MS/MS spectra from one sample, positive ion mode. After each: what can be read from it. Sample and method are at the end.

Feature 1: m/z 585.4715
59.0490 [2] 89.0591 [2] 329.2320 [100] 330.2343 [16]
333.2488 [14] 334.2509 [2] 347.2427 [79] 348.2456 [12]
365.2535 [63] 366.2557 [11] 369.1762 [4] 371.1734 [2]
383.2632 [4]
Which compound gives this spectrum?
Ranked ion formulas (unconfirmed): C34H65O7+ (score 0.69, explains 51%). The first would be C34H64O7 as [M+H]+. Under C34H65O7+: fragment formulas: 365.2535 C18H37O7+, 347.2427 C18H35O6+, 329.2320 C18H33O5+. tR 32.6 min.

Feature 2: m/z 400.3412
57.0707 [78][C4H9+] 67.0549 [43][C5H7+] 69.0705 [50][C5H9+] 71.0862 [73][C5H11+]
81.0704 [81][C6H9+] 83.0860 [49][C6H11+] 85.1017 [46][C6H13+] 95.0859 [100][C7H11+]
97.1016 [42][C7H13+] 109.1014 [72][C8H13+] 121.1014 [44][C9H13+] 123.1170 [45][C9H15+]
135.1169 [37][C10H15+] 146.0271 [99] 161.1324 [39][C12H17+] 273.2577 [54][C20H33+]
320.1440 [58] 321.1411 [79]
Annotation?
A weak lead: MG 20:2, C23H42O4, [M+NH4]+. tR 32.6 min.

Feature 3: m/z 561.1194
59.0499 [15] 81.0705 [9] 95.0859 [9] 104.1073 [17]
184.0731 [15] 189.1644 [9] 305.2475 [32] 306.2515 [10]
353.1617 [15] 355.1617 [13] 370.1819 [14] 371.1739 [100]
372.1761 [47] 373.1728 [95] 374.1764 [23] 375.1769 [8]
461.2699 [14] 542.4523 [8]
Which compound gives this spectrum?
Fragments with one fitting formula: 104.1073 C5H14NO+, 95.0859 C7H11+, 81.0705 C6H9+, 59.0499 C3H7O+. tR 32.6 min.

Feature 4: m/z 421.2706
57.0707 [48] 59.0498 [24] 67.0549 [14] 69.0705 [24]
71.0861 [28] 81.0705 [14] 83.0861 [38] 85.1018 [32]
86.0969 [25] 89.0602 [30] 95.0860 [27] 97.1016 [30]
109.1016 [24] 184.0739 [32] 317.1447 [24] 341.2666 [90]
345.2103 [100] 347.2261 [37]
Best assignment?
Fragments with one fitting formula: 109.1016 C8H13+, 97.1016 C7H13+, 95.0860 C7H11+, 89.0602 C4H9O2+, 86.0969 C5H12N+, 85.1018 C6H13+, 83.0861 C6H11+, 81.0705 C6H9+, 71.0861 C5H11+, 69.0705 C5H9+, 67.0549 C5H7+, 59.0498 C3H7O+. tR 32.7 min.

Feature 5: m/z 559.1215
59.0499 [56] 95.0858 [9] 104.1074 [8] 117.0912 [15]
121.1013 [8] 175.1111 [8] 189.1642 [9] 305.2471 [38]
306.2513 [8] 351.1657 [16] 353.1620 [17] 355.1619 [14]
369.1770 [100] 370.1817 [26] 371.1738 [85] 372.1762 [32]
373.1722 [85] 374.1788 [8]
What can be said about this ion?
Fragments with one fitting formula: 121.1013 C9H13+, 117.0912 C6H13O2+, 104.1074 C5H14NO+, 95.0858 C7H11+, 59.0499 C3H7O+. tR 32.7 min.

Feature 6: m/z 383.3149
57.0707 [14][C4H9+] 67.0549 [19][C5H7+] 69.0706 [19][C5H9+] 81.0704 [40][C6H9+]
83.0860 [23][C6H11+] 95.0859 [38][C7H11+] 97.1016 [18][C7H13+] 109.1014 [28][C8H13+]
121.1013 [24][C9H13+] 123.1169 [14][C9H15+] 133.1012 [14][C10H13+] 135.1169 [17][C10H15+]
161.1326 [20][C12H17+] 273.2574 [23][C20H33+] 291.2680 [14][C20H35O+ (C3H8O3 lost)] 315.1294 [18]
317.1451 [100] 335.1554 [21]
What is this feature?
The ion is C23H43O4+. tR 32.7 min.

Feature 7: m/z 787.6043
67.0548 [2] 175.1122 [2] 184.0735 [6] 305.2470 [9][C18H34NaO2+]
351.1689 [4] 353.1632 [3] 355.1618 [4] 369.1775 [24]
370.1830 [5] 371.1736 [22] 372.1745 [8] 373.1729 [24]
374.1753 [2] 405.2975 [100][C23H42NaO4+] 406.3029 [12]
Annotation?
A weak lead: MG 20:2, C23H42O4, [2M+Na]+. Another ion of the same compound would help confirm this. tR 32.7 min.

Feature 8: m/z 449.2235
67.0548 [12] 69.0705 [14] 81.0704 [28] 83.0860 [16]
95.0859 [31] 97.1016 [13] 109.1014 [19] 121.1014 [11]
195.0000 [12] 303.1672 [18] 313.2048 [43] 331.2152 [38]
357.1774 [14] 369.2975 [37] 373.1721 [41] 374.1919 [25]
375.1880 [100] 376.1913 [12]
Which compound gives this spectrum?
Precursor loses C2H5NO2 to 374.1919, C6H10O4 to 303.1672. Fragments with one fitting formula: 121.1014 C9H13+, 109.1014 C8H13+, 97.1016 C7H13+, 95.0859 C7H11+, 83.0860 C6H11+, 81.0704 C6H9+, 69.0705 C5H9+, 67.0548 C5H7+. tR 32.7 min.

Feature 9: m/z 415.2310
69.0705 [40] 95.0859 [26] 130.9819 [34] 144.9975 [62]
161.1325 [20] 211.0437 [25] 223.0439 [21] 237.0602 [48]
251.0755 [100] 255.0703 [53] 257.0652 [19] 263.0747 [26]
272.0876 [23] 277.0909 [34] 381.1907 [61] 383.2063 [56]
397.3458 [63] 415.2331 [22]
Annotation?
Precursor loses CH4O to 383.2063. Fragments with one fitting formula: 161.1325 C12H17+, 95.0859 C7H11+, 69.0705 C5H9+. tR 32.7 min.

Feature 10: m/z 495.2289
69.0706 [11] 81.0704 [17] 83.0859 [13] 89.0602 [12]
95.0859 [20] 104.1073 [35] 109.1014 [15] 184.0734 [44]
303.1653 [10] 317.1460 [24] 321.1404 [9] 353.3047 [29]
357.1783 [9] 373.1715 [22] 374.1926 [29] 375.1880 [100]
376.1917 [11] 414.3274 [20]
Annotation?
Fragments with one fitting formula: 109.1014 C8H13+, 104.1073 C5H14NO+, 95.0859 C7H11+, 89.0602 C4H9O2+, 83.0859 C6H11+, 81.0704 C6H9+, 69.0706 C5H9+. tR 32.7 min.

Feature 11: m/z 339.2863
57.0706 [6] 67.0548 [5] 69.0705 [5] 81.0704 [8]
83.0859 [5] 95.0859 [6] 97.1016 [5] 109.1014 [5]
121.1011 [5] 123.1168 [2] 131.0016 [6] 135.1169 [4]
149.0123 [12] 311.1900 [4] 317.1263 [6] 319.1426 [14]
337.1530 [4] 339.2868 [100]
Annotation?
Fragments with one fitting formula: 135.1169 C10H15+, 123.1168 C9H15+, 121.1011 C9H13+, 109.1014 C8H13+, 97.1016 C7H13+, 95.0859 C7H11+, 83.0859 C6H11+, 81.0704 C6H9+, 69.0705 C5H9+, 67.0548 C5H7+, 57.0706 C4H9+. tR 32.8 min.

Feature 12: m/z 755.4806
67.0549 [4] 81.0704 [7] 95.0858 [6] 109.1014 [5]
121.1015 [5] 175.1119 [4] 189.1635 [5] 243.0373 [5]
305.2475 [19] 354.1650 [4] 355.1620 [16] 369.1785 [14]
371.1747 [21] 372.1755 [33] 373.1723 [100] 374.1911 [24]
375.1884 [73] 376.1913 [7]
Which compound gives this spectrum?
Fragments with one fitting formula: 121.1015 C9H13+, 109.1014 C8H13+, 95.0858 C7H11+, 81.0704 C6H9+. tR 32.8 min.

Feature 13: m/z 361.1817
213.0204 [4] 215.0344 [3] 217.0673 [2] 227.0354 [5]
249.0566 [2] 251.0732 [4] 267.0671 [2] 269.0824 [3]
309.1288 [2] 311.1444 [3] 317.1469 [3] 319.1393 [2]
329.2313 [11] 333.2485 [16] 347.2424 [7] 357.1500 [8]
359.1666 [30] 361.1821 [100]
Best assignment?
Likely metal adduct ion. tR 32.8 min.

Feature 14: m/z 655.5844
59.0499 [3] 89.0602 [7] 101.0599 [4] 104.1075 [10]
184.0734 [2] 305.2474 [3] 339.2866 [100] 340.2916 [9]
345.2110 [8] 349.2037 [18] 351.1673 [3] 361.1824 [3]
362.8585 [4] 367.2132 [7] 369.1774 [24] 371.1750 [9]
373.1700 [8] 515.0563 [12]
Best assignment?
Fragments with one fitting formula: 104.1075 C5H14NO+, 89.0602 C4H9O2+. tR 32.8 min.

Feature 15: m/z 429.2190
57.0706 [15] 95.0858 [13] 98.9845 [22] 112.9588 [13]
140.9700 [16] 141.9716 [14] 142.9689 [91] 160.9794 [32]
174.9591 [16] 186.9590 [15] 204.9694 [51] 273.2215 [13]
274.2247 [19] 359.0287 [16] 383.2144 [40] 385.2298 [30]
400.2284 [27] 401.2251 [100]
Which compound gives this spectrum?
Precursor loses CO to 401.2251, CO2 to 385.2298, CH2O2 to 383.2144. Fragments with one fitting formula: 95.0858 C7H11+, 57.0706 C4H9+. tR 32.8 min.

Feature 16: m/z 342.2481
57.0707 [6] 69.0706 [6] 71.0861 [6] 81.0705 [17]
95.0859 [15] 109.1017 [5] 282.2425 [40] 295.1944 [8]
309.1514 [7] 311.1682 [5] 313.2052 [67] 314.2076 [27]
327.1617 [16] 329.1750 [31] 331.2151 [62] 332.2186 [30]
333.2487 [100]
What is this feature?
Best ion formula, uncertain: C15H36NO7+. The call may need more than this one scan. Some main peaks are unassigned, so the spectrum may be mixed. tR 32.8 min.

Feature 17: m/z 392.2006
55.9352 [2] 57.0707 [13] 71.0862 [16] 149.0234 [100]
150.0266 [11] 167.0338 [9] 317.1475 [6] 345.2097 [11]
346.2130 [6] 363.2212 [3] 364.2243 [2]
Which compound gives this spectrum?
Fragments with one fitting formula: 71.0862 C5H11+, 57.0707 C4H9+. tR 32.9 min.

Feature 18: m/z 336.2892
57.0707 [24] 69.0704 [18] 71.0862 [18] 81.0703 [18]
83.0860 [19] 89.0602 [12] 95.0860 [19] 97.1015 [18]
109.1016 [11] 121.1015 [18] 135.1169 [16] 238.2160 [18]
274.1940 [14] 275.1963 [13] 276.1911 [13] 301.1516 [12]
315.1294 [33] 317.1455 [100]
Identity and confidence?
Best ion formula, uncertain: C21H38NO2+. tR 32.9 min.

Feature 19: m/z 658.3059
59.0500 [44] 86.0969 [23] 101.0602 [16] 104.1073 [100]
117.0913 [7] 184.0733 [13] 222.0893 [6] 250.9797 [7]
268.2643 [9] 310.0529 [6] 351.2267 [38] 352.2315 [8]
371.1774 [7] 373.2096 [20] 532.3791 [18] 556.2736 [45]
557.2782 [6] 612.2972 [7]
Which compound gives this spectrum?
Fragments with one fitting formula: 117.0913 C6H13O2+, 104.1073 C5H14NO+, 101.0602 C5H9O2+, 86.0969 C5H12N+, 59.0500 C3H7O+. tR 32.9 min.

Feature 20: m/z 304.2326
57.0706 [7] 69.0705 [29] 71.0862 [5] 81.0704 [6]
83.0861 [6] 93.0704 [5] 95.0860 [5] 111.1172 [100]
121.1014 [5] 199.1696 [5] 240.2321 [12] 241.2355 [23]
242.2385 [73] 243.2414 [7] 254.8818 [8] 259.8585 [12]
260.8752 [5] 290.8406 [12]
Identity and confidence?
Fragments with one fitting formula: 111.1172 C8H15+, 95.0860 C7H11+, 83.0861 C6H11+, 81.0704 C6H9+, 71.0862 C5H11+, 69.0705 C5H9+, 57.0706 C4H9+. tR 32.9 min.

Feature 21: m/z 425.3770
57.0706 [8][C4H9+] 59.0499 [100][C3H7O+] 69.0705 [12][C5H9+] 81.0705 [13][C6H9+]
95.0860 [13][C7H11+] 101.0601 [17] 109.1015 [19][C8H13+] 117.0912 [22]
123.1170 [27][C9H15+] 138.9731 [40] 156.9838 [16] 186.9943 [9]
200.9735 [24] 229.1950 [27][C17H25+] 241.1951 [14][C18H25+] 379.2180 [17]
381.2343 [17] 397.2290 [39]
Which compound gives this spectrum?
Best ion formula, uncertain: C30H49O+. tR 32.9 min.

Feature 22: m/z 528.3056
59.0499 [27][C3H7O+] 81.0705 [15][C6H9+] 89.0602 [19] 95.0860 [11][C7H11+]
104.1076 [13][C5H14NO+] 120.9660 [14] 198.9747 [20] 305.2466 [19][C18H34NaO2+]
317.1475 [16] 365.3053 [18][C23H41O3+] 369.1773 [13] 370.1792 [11]
371.1741 [33] 372.1766 [22] 373.1718 [22] 374.1768 [15]
467.2539 [18][C23H41NaO6P+ (C2H7NO lost)] 485.2639 [100][C23H43NaO7P+ (C2H5N lost)]
Identity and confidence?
Likely the lipid LPE 20:2 (C25H48NO7P, [M+Na]+). tR 33.0 min.

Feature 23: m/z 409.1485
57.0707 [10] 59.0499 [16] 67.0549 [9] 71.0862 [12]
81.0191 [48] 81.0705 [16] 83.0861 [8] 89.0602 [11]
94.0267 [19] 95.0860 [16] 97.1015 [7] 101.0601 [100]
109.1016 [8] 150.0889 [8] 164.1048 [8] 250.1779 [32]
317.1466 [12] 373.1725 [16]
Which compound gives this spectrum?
Precursor loses HCl to 373.1725. Fragments with one fitting formula: 109.1016 C8H13+, 101.0601 C5H9O2+, 97.1015 C7H13+, 95.0860 C7H11+, 89.0602 C4H9O2+, 83.0861 C6H11+, 81.0705 C6H9+, 71.0862 C5H11+, 67.0549 C5H7+, 59.0499 C3H7O+, 57.0707 C4H9+. tR 33.0 min.

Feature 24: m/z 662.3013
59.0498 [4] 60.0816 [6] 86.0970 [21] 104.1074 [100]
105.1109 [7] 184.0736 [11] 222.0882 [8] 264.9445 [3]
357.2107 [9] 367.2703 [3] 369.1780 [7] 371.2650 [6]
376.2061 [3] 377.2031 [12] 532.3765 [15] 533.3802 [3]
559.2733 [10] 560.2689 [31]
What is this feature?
Fragments with one fitting formula: 104.1074 C5H14NO+, 86.0970 C5H12N+, 60.0816 C3H10N+. tR 33.0 min.

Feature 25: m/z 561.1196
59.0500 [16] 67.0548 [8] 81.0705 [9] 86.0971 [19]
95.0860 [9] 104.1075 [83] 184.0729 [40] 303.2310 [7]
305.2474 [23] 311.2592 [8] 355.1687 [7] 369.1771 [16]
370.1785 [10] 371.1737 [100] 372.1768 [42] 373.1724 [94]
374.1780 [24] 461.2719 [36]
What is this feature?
Fragments with one fitting formula: 104.1075 C5H14NO+, 95.0860 C7H11+, 86.0971 C5H12N+, 81.0705 C6H9+, 67.0548 C5H7+, 59.0500 C3H7O+. tR 33.0 min.

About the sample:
Sample origin: Bathymodiolus azoricus
Acquired on: Q Exactive
Preparation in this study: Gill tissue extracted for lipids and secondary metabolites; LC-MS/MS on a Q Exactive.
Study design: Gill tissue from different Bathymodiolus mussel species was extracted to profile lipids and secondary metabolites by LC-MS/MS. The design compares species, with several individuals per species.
Material: gill tissue
Dataset: Bathymodiolus comp
